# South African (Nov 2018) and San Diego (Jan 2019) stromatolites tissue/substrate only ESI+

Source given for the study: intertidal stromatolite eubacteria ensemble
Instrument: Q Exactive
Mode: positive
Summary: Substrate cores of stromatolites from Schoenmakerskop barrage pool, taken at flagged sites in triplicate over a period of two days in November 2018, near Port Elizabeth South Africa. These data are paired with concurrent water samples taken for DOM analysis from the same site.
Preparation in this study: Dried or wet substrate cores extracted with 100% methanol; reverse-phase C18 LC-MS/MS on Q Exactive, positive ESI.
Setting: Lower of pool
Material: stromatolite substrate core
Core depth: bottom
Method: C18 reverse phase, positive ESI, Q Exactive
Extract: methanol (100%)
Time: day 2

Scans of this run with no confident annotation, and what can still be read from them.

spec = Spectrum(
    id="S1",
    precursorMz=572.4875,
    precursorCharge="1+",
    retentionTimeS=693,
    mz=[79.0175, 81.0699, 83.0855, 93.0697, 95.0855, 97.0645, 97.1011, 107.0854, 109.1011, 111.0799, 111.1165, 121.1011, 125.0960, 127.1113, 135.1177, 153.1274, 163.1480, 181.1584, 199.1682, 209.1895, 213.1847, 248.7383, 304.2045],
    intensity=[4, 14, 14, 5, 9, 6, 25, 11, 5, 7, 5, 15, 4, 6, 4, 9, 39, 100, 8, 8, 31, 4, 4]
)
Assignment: Ion formula probably C33H66NO6+. Confidence 0.62.

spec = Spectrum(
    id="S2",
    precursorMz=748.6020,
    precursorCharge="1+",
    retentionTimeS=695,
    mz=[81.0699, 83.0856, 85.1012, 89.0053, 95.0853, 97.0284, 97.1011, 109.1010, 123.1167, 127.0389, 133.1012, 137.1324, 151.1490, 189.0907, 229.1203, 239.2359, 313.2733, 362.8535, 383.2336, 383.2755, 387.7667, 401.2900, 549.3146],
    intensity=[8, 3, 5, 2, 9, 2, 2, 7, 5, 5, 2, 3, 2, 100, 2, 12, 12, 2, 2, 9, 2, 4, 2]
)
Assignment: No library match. No confident formula. Small ions: 127.0389 C6H7O3+, 109.1010 C8H13+, 95.0853 C7H11+, 81.0699 C6H9+.

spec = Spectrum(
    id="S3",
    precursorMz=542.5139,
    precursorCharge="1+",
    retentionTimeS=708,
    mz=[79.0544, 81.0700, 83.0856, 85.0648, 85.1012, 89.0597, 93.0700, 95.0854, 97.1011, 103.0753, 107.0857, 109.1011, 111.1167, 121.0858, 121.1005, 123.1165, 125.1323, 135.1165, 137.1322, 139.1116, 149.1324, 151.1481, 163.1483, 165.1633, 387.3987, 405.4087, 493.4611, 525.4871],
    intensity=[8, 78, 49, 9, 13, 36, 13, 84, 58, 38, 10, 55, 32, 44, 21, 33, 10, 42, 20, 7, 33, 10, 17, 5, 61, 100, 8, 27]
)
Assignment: Ion formula probably C33H68NO4+. Confidence 0.57.
